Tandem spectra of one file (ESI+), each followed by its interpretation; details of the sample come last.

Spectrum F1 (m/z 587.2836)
STRONG, >30%	83.0485 [C5H7O+], 141.1263 [C9H17O+]
MEDIUM, 5-30%	41.0369, 45.0318, 55.0535 [C4H7+], 57.0688 [C4H9+], 81.0686, 95.0839, 123.1139, 209.0795 [C11H13O4+], 219.0627 [C10H12NaO4+], 237.1426, 251.1601 [C13H24NaO3+], 373.2182 [C17H34NaO7+]
C30H44NaO10+; most likely C30H44O10 as [M+Na]+. No structure assigned. Confidence 0.84. Elutes at 288 s.
Possible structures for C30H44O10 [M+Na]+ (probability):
0.15 CC=C(C)C(=O)OC(c1cc(OC)c2c(c1)OCO2)C(C)OC(=O)C(C)(O)C(C)OC(=O)CCCCCCCC (in silico)
0.85 none of these

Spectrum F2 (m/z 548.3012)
STRONG, >30%	119.0852 [C9H11+], 531.2743 [C33H39O6+ (loss of NH3)]
MEDIUM, 5-30%	133.0647 [C9H9O+], 263.1282 [C15H19O4+], 307.1170 [C16H19O6+], 397.2018 [C24H29O5+ (loss of C9H13NO)], 532.2779
WEAK, <5%	235.1479, 237.1645, 279.1250, 411.1826, 531.3909
C33H42NO6+; most likely C33H38O6 as [M+NH4]+. No structure assigned. Confidence 0.89. Elutes at 290 s.

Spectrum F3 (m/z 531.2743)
STRONG, >30%	119.0857 [C9H11+]
MEDIUM, 5-30%	81.0337 [C5H5O+], 133.0641 [C9H9O+], 263.1280 [C15H19O4+], 531.2750 [precursor]
WEAK, <5%	78.0458, 105.0666, 119.1423, 171.1179, 187.1127, 243.0997
Ion formula probably C33H39O6+. This ion alone may not settle the call. Confidence 0.88. Elutes at 291 s.

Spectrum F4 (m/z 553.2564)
STRONG, >30%	553.2551 [precursor]
MEDIUM, 5-30%	419.1817 [C24H28NaO5+ (loss of C9H10O)]
WEAK, <5%	95.0091, 95.0830, 158.0733, 190.0978 [C12H14O2+•], 229.0840 [C12H14NaO3+], 285.1104, 285.8426, 416.7792, 416.9405, 419.2556, 419.3157, 550.0418
C33H38NaO6+; most likely C33H38O6 as [M+Na]+. No structure assigned. This ion alone may not settle the call. Confidence 0.84. Elutes at 292 s.

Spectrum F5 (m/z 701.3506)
STRONG, >30%	701.3511 [precursor]
MEDIUM, 5-30%	369.1305 [C19H22NaO6+], 387.1409 [C19H24NaO7+], 469.1833 [C24H30NaO8+], 541.2780, 601.2969, 641.3293 [C34H50NaO10+ (loss of C2H4O2)]
WEAK, <5%	83.0488 [C5H7O+], 215.1046 [C12H16NaO2+], 231.1007 [C14H15O3+], 237.0872 [C14H14NaO2+], 325.1396 [C18H22NaO4+], 365.2052, 497.2830
C36H54NaO12+; most likely C36H54O12 as [M+Na]+. No structure assigned. Confidence 0.89. Elutes at 295 s.
Possible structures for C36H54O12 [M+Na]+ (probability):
0.11 CC=C(C)C(=O)OC1C(C)=C2C(C1OC(=O)CCCCCCCCC)C(C)(OC(C)=O)CC(OC(=O)CCC)C1(O)C2OC(=O)C1(C)O (in silico)
0.09 CC=C(C)C(=O)OC1C(C)=C2C(C1OC(=O)CCCCCCC)C(C)(OC(=O)CCC)CC(OC(=O)CCC)C1(O)C2OC(=O)C1(C)O
0.06 CC=C(C)C(=O)OC1C(C)=C2C(C1OC(=O)CCCCC(C)CC)C(C)(OC(C)=O)CC(OC(=O)C(C)CC)C1(O)C2OC(=O)C1(C)O
0.74 none of these

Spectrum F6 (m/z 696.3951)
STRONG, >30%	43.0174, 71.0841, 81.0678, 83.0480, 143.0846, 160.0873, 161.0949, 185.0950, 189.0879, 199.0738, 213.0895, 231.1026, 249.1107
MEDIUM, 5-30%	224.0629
Ion formula probably C36H58NO12+. A better scan would help confirm this. Elutes at 296 s.

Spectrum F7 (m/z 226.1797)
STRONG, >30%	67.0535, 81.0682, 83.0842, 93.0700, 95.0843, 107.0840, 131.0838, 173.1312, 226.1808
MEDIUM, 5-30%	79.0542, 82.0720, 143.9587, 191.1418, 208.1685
Ion formula C13H24NO2+; adduct and structure open. A better scan would help confirm this. Elutes at 296 s.

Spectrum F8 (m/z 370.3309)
STRONG, >30%	86.0952 [C5H12N+], 132.1019 [C6H14NO2+], 370.3319 [precursor]
MEDIUM, 5-30%	82.0726, 201.1084, 352.3215 [C22H42NO2+ (loss of H2O)], 355.0729
WEAK, <5%	132.1447, 200.8652, 239.2347, 324.3228
C22H44NO3+; most likely C22H43NO3 as [M+H]+. No structure assigned. A better scan would help confirm this. Confidence 0.92. Elutes at 300 s.
Possible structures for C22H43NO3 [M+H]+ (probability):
0.16 Leu-C16:0, CCCCCCCCCCCCCCCC(=O)NC(CC(C)C)C(=O)O
0.15 N-Palmitoyl isoleucine, CCCCCCCCCCCCCCCC(=O)NC(C(=O)O)C(C)CC
0.04 2-(hexadecanoylamino)hexanoic acid, CCCCCCCCCCCCCCCC(=O)NC(CCCC)C(=O)O
0.65 none of these

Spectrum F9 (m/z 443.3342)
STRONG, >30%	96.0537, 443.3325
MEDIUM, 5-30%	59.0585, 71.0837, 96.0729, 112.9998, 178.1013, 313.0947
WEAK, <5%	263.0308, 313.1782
Ion formula probably C23H48NaO6+. A better scan would help confirm this. Elutes at 301 s.

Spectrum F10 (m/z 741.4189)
STRONG, >30%	297.1811 [C18H26NaO2+], 341.1733 [C21H25O4+], 697.4286 [C39H62NaO9+ (loss of CO2)]
MEDIUM, 5-30%	57.0699 [C4H9+], 134.1067, 251.2038, 269.2101 [C16H29O3+], 342.1742, 375.2147, 379.2462, 385.1631 [C22H25O6+], 543.2158, 643.4476, 698.4279
Ion formula probably C40H62NaO11+. A better scan would help confirm this. Confidence 0.74. Elutes at 302 s.

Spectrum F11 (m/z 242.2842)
STRONG, >30%	242.2847 [precursor]
MEDIUM, 5-30%	43.0535 [C3H7+ (loss of C13H29N)], 57.0701 [C4H9+ (loss of C12H27N)], 71.0859 [C5H11+ (loss of C11H25N)], 85.1026, 223.1466
WEAK, <5%	223.2142
Ion formula C16H36N+; adduct and structure open. Confidence 1.00. Elutes at 302 s.

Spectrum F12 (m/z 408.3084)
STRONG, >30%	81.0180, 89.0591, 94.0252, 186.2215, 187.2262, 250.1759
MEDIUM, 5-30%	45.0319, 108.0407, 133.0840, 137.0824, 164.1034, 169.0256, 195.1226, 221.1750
Fragments with one fitting formula: 89.0591 C4H9O2+. Elutes at 304 s.

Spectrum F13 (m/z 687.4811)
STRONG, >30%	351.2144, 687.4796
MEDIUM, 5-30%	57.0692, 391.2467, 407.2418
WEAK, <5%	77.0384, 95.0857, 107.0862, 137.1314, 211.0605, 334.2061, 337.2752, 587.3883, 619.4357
Fragments with one fitting formula: 95.0857 C7H11+, 77.0384 C6H5+, 57.0692 C4H9+. Elutes at 306 s.

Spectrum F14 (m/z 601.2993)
STRONG, >30%	55.0544 [C4H7+], 83.0492 [C5H7O+]
MEDIUM, 5-30%	57.0702 [C4H9+], 67.0547 [C5H7+], 71.0856 [C5H11+], 85.1005 [C6H13+], 95.0859 [C7H11+], 118.0413, 133.0645 [C9H9O+], 137.0579 [C6H10NaO2+], 139.0354 [C5H8NaO3+], 155.1424 [C10H19O+], 161.0595 [C10H9O2+], 265.1764 [C14H26NaO3+]
C31H46NaO10+; most likely C31H46O10 as [M+Na]+. No structure assigned. Confidence 0.89. Elutes at 311 s.
Possible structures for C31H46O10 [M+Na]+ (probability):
0.22 CC=C(C)C(=O)OC(c1cc(OC)c2c(c1)OCO2)C(C)OC(=O)C(C)(O)C(C)OC(=O)CCCCCCCCC (in silico)
0.78 none of these

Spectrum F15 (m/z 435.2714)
STRONG, >30%	435.2723 [precursor]
MEDIUM, 5-30%	83.0493 [C5H7O+], 263.2359 [C18H31O+ (loss of C5H9NaO5)], 291.1225, 337.2725 [C21H37O3+ (loss of C2H3NaO3)], 347.2198, 361.2344 [C20H34NaO4+ (loss of C3H6O2)], 371.2583, 417.2592 [C23H38NaO5+ (loss of H2O)]
WEAK, <5%	71.0857 [C5H11+], 127.1113 [C8H15O+], 315.2295 [C19H32NaO2+ (loss of C4H8O4)], 401.2650, 403.2428 [C22H36NaO5+ (loss of CH4O)]
C23H40NaO6+; most likely C23H40O6 as [M+Na]+. No structure assigned. A better scan would help confirm this. Confidence 0.87. Elutes at 313 s.

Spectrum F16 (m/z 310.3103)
STRONG, >30%	41.0376 [C3H5+], 43.0534 [C3H7+], 55.0536 [C4H7+], 57.0692 [C4H9+], 69.0693 [C5H9+]
MEDIUM, 5-30%	43.0173 [C2H3O+], 55.0171 [C3H3O+], 67.0536 [C5H7+], 72.0435 [C3H6NO+], 79.0527, 81.0690 [C6H9+], 83.0849 [C6H11+], 93.0689 [C7H9+], 97.0644 [C6H9O+]
A weak lead: FA 20:1 amide, C20H39NO, [M+H]+. Confidence 0.54. Elutes at 319 s.

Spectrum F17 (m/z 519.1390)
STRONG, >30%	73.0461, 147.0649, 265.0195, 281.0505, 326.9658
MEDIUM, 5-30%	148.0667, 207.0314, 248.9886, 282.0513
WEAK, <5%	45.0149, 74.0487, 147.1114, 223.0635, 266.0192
Likely siloxane background ion. Confidence 0.95. Elutes at 319 s.

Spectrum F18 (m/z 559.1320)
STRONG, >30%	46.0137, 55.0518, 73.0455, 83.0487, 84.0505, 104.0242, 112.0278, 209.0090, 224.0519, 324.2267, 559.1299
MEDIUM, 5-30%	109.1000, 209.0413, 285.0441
Unassigned. Elutes at 321 s.

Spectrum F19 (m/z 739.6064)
STRONG, >30%	381.2976, 627.4524
MEDIUM, 5-30%	99.0804 [C6H11O+], 124.9382, 270.2743, 306.2765, 339.1530, 382.3022, 479.3700 [C27H52NaO5+], 487.2115, 606.2638, 628.4570, 695.3821
WEAK, <5%	379.2408
Ion formula C42H84NaO8+; adduct and structure open. A better scan would help confirm this. Confidence 0.94. Elutes at 323 s.

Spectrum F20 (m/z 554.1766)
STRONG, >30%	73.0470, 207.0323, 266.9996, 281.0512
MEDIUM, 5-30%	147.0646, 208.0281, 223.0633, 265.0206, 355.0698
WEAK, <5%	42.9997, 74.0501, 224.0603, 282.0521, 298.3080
Likely siloxane background ion. Confidence 0.95. Elutes at 324 s.

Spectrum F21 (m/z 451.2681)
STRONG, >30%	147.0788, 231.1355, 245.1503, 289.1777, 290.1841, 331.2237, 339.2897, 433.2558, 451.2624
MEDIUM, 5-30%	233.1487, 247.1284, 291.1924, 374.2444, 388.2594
Precursor loses H2O to 433.2558. Formula candidates: C24H36N4NaO3+ (83% of fragment height). Elutes at 328 s.

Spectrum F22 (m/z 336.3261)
STRONG, >30%	55.0539 [C4H7+], 69.0699 [C5H9+], 81.0693 [C6H9+], 83.0853 [C6H11+], 95.0853 [C7H11+], 109.1018 [C8H13+], 121.1012 [C9H13+], 123.1167 [C9H15+], 125.0957 [C8H13O+], 140.1076 [C8H14NO+ (loss of C14H28)]
MEDIUM, 5-30%	67.0535 [C5H7+], 97.1021, 135.1174 [C10H15+], 319.2978 [C22H39O+ (loss of NH3)]
Ion formula C22H42NO+; adduct and structure open. Confidence 0.97. Elutes at 329 s.

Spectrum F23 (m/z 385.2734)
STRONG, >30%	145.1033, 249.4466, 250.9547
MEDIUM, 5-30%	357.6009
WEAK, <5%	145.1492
Ion formula C25H37O3+; adduct and structure open. A better scan would help confirm this. Some main peaks are unassigned, so the spectrum may be mixed. Elutes at 331 s.

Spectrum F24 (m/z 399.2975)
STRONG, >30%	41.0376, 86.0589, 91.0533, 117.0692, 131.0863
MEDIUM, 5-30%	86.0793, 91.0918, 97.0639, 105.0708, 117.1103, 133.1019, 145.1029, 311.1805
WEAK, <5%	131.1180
Fragments with one fitting formula: 117.0692 C9H9+, 91.0533 C7H7+. Elutes at 333 s.

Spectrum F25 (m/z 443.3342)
STRONG, >30%	71.0860 [C5H11+], 443.3337 [precursor]
MEDIUM, 5-30%	57.0698 [C4H9+], 261.1281, 293.1201
WEAK, <5%	261.1575, 261.2020, 306.2163
Ion formula probably C23H48NaO6+. Confidence 0.68. Elutes at 334 s.
Possible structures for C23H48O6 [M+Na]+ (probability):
0.21 2-[2-[2-[2-(2-tridecoxyethoxy)ethoxy]ethoxy]ethoxy]ethanol, CCCCCCCCCCCCCOCCOCCOCCOCCOCCO
0.11 CC(C)CCCCCCCCCCOCCOCCOCCOCCOCCO
0.03 CCC(C)CCCCCCCCCOCCOCCOCCOCCOCCO (in silico)
0.65 none of these

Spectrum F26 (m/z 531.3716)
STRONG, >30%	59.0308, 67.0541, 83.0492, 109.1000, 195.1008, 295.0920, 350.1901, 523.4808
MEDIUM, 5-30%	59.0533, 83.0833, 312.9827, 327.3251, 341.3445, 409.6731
Fragments with one fitting formula: 83.0492 C5H7O+, 67.0541 C5H7+. Elutes at 335 s.

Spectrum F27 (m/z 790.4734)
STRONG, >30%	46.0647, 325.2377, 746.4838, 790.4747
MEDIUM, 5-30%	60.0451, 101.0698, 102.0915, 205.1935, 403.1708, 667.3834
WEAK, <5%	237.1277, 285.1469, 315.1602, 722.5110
Precursor loses CO2 to 746.4838. Fragments with one fitting formula: 102.0915 C5H12NO+, 46.0647 C2H8N+. Elutes at 336 s.

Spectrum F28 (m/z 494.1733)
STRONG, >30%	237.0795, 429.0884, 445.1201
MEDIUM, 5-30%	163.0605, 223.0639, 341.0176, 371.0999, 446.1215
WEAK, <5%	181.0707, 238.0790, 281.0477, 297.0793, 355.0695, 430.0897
Likely siloxane background ion. A better scan would help confirm this. Confidence 0.93. Elutes at 338 s.

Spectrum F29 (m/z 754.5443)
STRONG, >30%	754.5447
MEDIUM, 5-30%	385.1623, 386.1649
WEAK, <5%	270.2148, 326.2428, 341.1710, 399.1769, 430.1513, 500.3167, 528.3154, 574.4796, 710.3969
Ion formula C40H77NNaO10+; adduct and structure open. This ion alone may not settle the call. Elutes at 340 s.

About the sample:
Species: Thapsia garganica
Preparation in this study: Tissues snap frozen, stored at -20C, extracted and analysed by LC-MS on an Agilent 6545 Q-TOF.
Data set: Thapsia Chemical Defense
MassIVE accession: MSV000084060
